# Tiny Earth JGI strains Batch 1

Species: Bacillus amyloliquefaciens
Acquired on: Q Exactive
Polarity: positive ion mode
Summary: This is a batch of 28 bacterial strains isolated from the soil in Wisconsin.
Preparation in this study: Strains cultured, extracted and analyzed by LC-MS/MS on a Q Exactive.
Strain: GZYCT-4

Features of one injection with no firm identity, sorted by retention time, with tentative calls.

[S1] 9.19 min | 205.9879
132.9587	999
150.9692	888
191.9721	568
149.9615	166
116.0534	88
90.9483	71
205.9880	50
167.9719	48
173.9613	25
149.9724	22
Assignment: Reads as inorganic or metal-containing ion. Confidence 0.80.

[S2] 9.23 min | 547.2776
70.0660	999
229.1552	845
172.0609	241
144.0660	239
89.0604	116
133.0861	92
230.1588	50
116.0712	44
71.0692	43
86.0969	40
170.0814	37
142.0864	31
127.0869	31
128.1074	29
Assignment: Fragments with one fitting formula: 144.0660 C6H10NO3+, 133.0861 C6H13O3+, 89.0604 C4H9O2+.

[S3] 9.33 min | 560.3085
70.0660	999	C4H8N+
552.2803	353
439.1960	228
229.1549	195	C11H21N2O3+
86.0971	188	C5H12N+
100.0763	156	C5H10NO+
127.0873	139	C6H11N2O+
259.1665	120	C12H23N2O4+
342.1431	95	C13H20N5O6+
157.0978	46	C7H13N2O2+
142.0868	46	C7H12NO2+
217.1344	44	C13H17N2O+
553.2810	42
330.1125	41
Assignment: Ion C28H42N5O7+, likely [M+H]+ of C28H41N5O7; structure open. This scan alone may not settle the call. Confidence 0.79.

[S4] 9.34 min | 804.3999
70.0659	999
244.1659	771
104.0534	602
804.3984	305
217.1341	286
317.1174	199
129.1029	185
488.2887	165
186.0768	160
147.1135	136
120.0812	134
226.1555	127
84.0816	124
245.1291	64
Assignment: Fragments with one fitting formula: 147.1135 C6H15N2O2+, 129.1029 C6H13N2O+, 120.0812 C8H10N+, 84.0816 C5H10N+, 70.0659 C4H8N+. Commonly read as 70.0659 (proline immonium), though other structures fit.

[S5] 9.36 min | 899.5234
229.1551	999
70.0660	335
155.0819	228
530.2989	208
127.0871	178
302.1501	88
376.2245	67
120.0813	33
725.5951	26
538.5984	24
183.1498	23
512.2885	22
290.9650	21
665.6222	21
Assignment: Fragments with one fitting formula: 155.0819 C7H11N2O2+, 127.0871 C6H11N2O+.

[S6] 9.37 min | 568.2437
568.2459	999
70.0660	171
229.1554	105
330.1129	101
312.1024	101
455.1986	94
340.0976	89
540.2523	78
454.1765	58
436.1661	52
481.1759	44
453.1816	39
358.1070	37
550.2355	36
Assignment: Not annotated.

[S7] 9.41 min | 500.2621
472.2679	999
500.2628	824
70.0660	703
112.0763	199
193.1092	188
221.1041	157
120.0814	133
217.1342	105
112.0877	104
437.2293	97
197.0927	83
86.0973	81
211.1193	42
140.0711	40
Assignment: Precursor loses CO to 472.2679. Fragments with one fitting formula: 120.0814 C8H10N+, 112.0877 C5H10N3+, 112.0763 C6H10NO+, 86.0973 C5H12N+.

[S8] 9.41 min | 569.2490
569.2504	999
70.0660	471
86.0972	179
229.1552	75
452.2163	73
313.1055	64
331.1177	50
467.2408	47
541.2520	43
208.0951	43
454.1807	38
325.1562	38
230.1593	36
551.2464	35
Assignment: Fragments with one fitting formula: 86.0972 C5H12N+. Commonly read as 86.0972 (leucine or isoleucine immonium), though other structures fit.

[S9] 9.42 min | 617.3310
70.0660	999	C4H8N+
229.1555	685	C11H21N2O3+
217.1340	279	C13H17N2O+
242.1146	138	C10H16N3O4+
361.1880	128
617.3291	108	C30H45N6O8+ precursor
86.0973	90	C5H12N+
155.0818	75	C7H11N2O2+
389.1831	33
120.0812	33
245.1297	31
489.2697	28
428.2146	26
465.3154	24
Assignment: Ion C30H45N6O8+, likely [M+H]+ of C30H44N6O8; structure open. Confidence 0.78.

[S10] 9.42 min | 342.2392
229.1553	999	C11H21N2O3+ (C6H11NO lost)
140.1438	635	C9H18N+
225.1602	272	C12H21N2O2+ (C5H11NO2 lost)
86.0972	255	C5H12N+
197.1655	249	C11H21N2O+ (C6H11NO3 lost)
183.1498	244	C10H19N2O+ (C7H13NO3 lost)
342.2397	227	C17H32N3O4+ precursor
70.0660	215	C4H8N+
84.0815	195	C5H10N+
72.0816	143	C4H10N+
69.0707	61	C5H9+
211.1084	56	C10H15N2O3+ (C7H17NO lost)
239.0274	51
98.0971	45	C6H12N+
Assignment: Ion C17H32N3O4+, likely [M+H]+ of C17H31N3O4; structure open. Confidence 0.84.

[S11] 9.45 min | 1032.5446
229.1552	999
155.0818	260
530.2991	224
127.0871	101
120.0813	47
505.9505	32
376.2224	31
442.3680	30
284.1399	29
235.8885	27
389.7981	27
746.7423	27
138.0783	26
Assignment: Fragments with one fitting formula: 155.0818 C7H11N2O2+, 127.0871 C6H11N2O+.

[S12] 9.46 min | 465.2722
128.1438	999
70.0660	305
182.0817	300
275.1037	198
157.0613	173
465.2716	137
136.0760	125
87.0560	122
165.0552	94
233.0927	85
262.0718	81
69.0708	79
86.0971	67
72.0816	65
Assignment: Fragments with one fitting formula: 157.0613 C6H9N2O3+, 136.0760 C8H10NO+, 128.1438 C8H18N+, 87.0560 C3H7N2O+, 86.0971 C5H12N+.

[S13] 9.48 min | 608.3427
70.0660	999	C4H8N+
183.1496	428	C10H19N2O+
211.1446	335	C11H19N2O2+
320.1609	271	C16H22N3O4+
326.2078	210	C16H28N3O4+
116.0712	192	C5H10NO2+
465.2827	74	C22H37N6O5+ (C6H9NO3 lost)
86.0973	74	C5H12N+
229.1557	70	C11H21N2O3+
433.2451	70
493.2806	51
72.0815	51	C4H10N+
380.1937	47	C17H26N5O5+
269.1209	43
Assignment: Ion C28H46N7O8+, likely [M+H]+ of C28H45N7O8; structure open. Confidence 0.77.

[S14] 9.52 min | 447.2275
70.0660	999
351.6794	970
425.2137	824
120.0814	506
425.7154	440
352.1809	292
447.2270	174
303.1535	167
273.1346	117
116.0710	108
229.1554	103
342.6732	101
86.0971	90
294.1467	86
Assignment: Fragments with one fitting formula: 120.0814 C8H10N+, 116.0710 C5H10NO2+, 86.0971 C5H12N+. Commonly read as 120.0814 (phenylalanine immonium), though other structures fit.

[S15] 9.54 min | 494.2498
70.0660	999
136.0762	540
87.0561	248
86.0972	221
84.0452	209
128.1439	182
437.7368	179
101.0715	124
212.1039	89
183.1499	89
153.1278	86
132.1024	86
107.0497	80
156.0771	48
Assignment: Fragments with one fitting formula: 153.1278 C10H17O+, 136.0762 C8H10NO+, 132.1024 C6H14NO2+, 128.1439 C8H18N+, 107.0497 C7H7O+, 101.0715 C4H9N2O+, 87.0561 C3H7N2O+, 86.0972 C5H12N+, 84.0452 C4H6NO+. Commonly read as 136.0762 (tyrosine immonium), 86.0972 (leucine or isoleucine immonium), 84.0452 (glutamate or glutamine fragment), though other structures fit.

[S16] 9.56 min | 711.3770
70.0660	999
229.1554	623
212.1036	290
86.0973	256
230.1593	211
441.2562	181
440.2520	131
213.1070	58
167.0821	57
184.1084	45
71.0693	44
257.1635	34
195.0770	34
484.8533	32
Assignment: Tentative composition C32H52N7O11+. The selected precursor is its M+1 isotope peak. Confidence 0.60.

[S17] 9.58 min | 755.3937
229.1553	999	C11H21N2O3+
212.1035	679	C9H14N3O3+
70.0660	663	C4H8N+
440.2516	480
86.0972	300	C5H12N+
167.0820	118	C8H11N2O2+
184.1086	117	C8H14N3O2+
195.0769	83	C9H11N2O3+
527.2475	62	C22H35N6O9+
309.1430	48	C11H17N8O3+
343.1985	40
183.1496	39
203.0668	37
125.0712	30
Assignment: Ion C33H55N8O12+, likely [M+H]+ of C33H54N8O12; structure open. Confidence 0.87.

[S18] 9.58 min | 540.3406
70.0660	999	C4H8N+
211.1447	547	C11H19N2O2+
427.2562	535	C20H35N4O6+ (C6H11NO lost)
183.1498	495	C10H19N2O+
86.0972	401	C5H12N+
540.3409	178	C26H46N5O7+ precursor
330.2030	177	C15H28N3O5+
98.0607	122	C5H8NO+
126.0555	116	C6H8NO2+
308.1971	109	C16H26N3O3+
215.1392	59	C10H19N2O3+
195.1134	58	C10H15N2O2+
312.1920	57
421.2821	56	C22H37N4O4+ (C4H9NO3 lost)
Assignment: Tentatively CCC(C)C(N)C(=O)N1CCCC1C(=O)N1CCCC1C(=O)NC(CC(C)C)C(=O)NC(C(=O)O)C(C)O or a related isomer (C26H45N5O7, [M+H]+). Confidence 0.52.
Possible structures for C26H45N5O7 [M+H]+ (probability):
CCC(C)C(N)C(=O)N1CCCC1C(=O)N1CCCC1C(=O)NC(CC(C)C)C(=O)NC(C(=O)O)C(C)O, p=28%
CCC(C)C(N)C(=O)N1CCCC1C(=O)N1CCCC1C(=O)NC(C(=O)NC(C(=O)O)C(C)O)C(C)CC (in silico), p=3%
CC(C)CC(N)C(=O)N1CCCC1C(=O)N1CCCC1C(=O)NC(CC(C)C)C(=O)NC(C(=O)O)C(C)O (in silico), p=3%
something else, p=66%

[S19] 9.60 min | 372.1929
201.1391	999	C13H17N2+ (C7H9NO4 lost)
132.0812	889	C9H10N+
70.0660	780	C4H8N+
257.1290	756	C15H17N2O2+ (C5H9NO2 lost)
128.0710	617	C6H10NO2+
229.1341	462	C14H17N2O+ (C6H9NO3 lost)
91.0581	433
73.0477	388
286.0101	375
275.1397	304	C15H19N2O3+ (C5H7NO lost)
356.0712	281
285.0100	201
372.1931	170	C20H26N3O4+ precursor
84.0815	131	C5H10N+
Assignment: Ion C20H26N3O4+, likely [M+H]+ of C20H25N3O4; structure open. Class: Carboxylic acids and derivatives. Confidence 0.86.
Possible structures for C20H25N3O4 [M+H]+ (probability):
O=C(O)C1CCCN1C(=O)C(Cc1ccccc1)N1CN2CCCC2C1=O (in silico), p=10%
something else, p=90%

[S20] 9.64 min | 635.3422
70.0660	999	C4H8N+
314.1720	557	C14H24N3O5+
86.0972	312	C5H12N+
217.1191	273	C9H17N2O4+
211.1444	145	C11H19N2O2+
183.1499	61	C10H19N2O+
520.3512	57	C27H46N5O5+ (C3HNO4 lost)
116.0713	54	C5H10NO2+
391.2354	45
156.0770	44	C6H10N3O2+
197.1290	43	C10H17N2O2+
463.3168	40
195.1127	39
126.0556	39
Assignment: Ion C30H47N6O9+, likely [M+H]+ of C30H46N6O9; structure open. Confidence 0.77.
Possible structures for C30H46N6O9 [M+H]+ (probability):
CC(C)CC(NC(=O)C1CCCN1C(=O)C1CCC(=O)N1)C(=O)N1CCCC1C(=O)N1CCCC1C(=O)NC(C(=O)O)C(C)O (in silico), p=12%
something else, p=88%

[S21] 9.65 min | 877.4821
877.4807	999	C43H66N8NaO10+ precursor
833.4557	444	C41H62N8NaO9+ (C2H4O lost)
686.3874	366	C32H53N7NaO8+ (C11H13NO2 lost)
446.2768	259
70.0659	76	C4H8N+
347.2062	64
589.3336	59
842.5776	49
248.1379	46	C11H19N3NaO2+
629.2672	41	C26H38N8NaO9+
509.1623	41	C18H26N6NaO10+
252.2108	40
632.9205	40
396.7144	39
Assignment: Tentatively CC(C)C(NC(=O)C(NC(=O)C1CCCN1C(=O)C(N)C(C)O)C(C)C)C(=O)NC(C(=O)N1CCCC1C(=O)N1CCCC1C(=O)NC(Cc1ccccc1)C(=O)O)C(C)C or a related isomer (C43H66N8O10, [M+Na]+). Confidence 0.52.
Possible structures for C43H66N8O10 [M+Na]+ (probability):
CC(C)C(NC(=O)C(NC(=O)C1CCCN1C(=O)C(N)C(C)O)C(C)C)C(=O)NC(C(=O)N1CCCC1C(=O)N1CCCC1C(=O)NC(Cc1ccccc1)C(=O)O)C(C)C, p=29%
something else, p=71%

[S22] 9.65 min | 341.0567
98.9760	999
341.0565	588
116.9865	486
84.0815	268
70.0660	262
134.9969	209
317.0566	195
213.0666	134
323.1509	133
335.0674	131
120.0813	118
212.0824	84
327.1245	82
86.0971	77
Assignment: Fragments with one fitting formula: 120.0813 C8H10N+, 86.0971 C5H12N+, 84.0815 C5H10N+. Commonly read as 84.0815 (lysine or pipecolate immonium), though other structures fit.

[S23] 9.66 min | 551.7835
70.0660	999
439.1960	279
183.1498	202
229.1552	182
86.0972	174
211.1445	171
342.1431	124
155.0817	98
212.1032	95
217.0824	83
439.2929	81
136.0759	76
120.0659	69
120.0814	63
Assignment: Fragments with one fitting formula: 155.0817 C7H11N2O2+, 136.0759 C8H10NO+, 120.0814 C8H10N+, 120.0659 C4H10NO3+, 86.0972 C5H12N+. Commonly read as 86.0972 (leucine or isoleucine immonium), though other structures fit.

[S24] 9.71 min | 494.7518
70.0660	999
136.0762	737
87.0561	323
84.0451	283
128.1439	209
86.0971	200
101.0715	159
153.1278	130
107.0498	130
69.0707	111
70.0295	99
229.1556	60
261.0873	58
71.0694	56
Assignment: Fragments with one fitting formula: 153.1278 C10H17O+, 136.0762 C8H10NO+, 128.1439 C8H18N+, 107.0498 C7H7O+, 101.0715 C4H9N2O+, 87.0561 C3H7N2O+, 86.0971 C5H12N+, 84.0451 C4H6NO+, 70.0295 C3H4NO+. Commonly read as 136.0762 (tyrosine immonium), 86.0971 (leucine or isoleucine immonium), 84.0451 (glutamate or glutamine fragment), though other structures fit.

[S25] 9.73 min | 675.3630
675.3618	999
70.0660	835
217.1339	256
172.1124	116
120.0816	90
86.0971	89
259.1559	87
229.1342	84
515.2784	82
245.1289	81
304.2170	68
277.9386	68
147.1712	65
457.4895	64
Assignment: Fragments with one fitting formula: 172.1124 C12H14N+, 120.0816 C8H10N+, 86.0971 C5H12N+.

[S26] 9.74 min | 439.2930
70.0660	999	C4H8N+
326.2082	128	C16H28N3O4+ (C6H11NO lost)
74.0609	125	C3H8NO+
72.0816	122	C4H10N+
388.7201	116
169.1340	115	C9H17N2O+
229.1553	102	C11H21N2O3+
171.1134	92	C8H15N2O2+
215.1397	80	C10H19N2O3+
197.1289	78	C10H17N2O2+
211.1447	78	C11H19N2O2+
382.1749	74
183.1498	71	C10H19N2O+
389.2223	71
Assignment: Ion C22H39N4O5+, likely [M+H]+ of C22H38N4O5; structure open. This scan alone may not settle the call. Confidence 0.92.

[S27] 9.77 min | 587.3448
70.0660	999	C4H8N+
212.1286	233	C11H18NO3+
86.0971	201	C5H12N+
184.1336	160	C10H18NO2+
116.0710	90	C5H10NO2+
286.1767	69	C13H24N3O4+
155.0816	57	C7H11N2O2+
343.1631	56	C14H23N4O6+
569.2695	54
368.7949	50
474.2828	48
229.1549	47	C11H21N2O3+
482.3410	46	C29H44N3O3+ (C2H3NO4 lost)
262.1357	45	C17H16N3+
Assignment: Tentative composition C31H47N4O7+. This ion alone may not settle the call. Confidence 0.87.

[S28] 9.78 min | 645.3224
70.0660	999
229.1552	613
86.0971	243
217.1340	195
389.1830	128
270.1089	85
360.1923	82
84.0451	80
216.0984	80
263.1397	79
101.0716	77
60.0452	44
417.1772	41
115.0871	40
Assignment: Fragments with one fitting formula: 101.0716 C4H9N2O+, 86.0971 C5H12N+, 84.0451 C4H6NO+. Commonly read as 86.0971 (leucine or isoleucine immonium), though other structures fit.

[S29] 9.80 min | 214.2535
214.2534	999	C14H32N+ precursor
57.0708	736	C4H9+ (C10H23N lost)
71.0864	414	C5H11+ (C9H21N lost)
72.0816	292	C4H10N+ (C10H22 lost)
85.1018	254	C6H13+ (C8H19N lost)
169.1016	253
186.0750	119
141.1469	96
86.0972	86	C5H12N+ (C9H20 lost)
196.1336	77
70.0660	68
111.9753	60
87.1005	59
105.1365	59
Assignment: Ion C14H32N+, likely [M+H]+ of C14H31N; structure open. Confidence 0.82.
Possible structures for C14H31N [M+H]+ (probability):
N-methyltridecan-1-amine, CCCCCCCCCCCCCNC, p=11%
N,N-Dimethyldodecylamine, CCCCCCCCCCCCN(C)C, p=3%
something else, p=86%
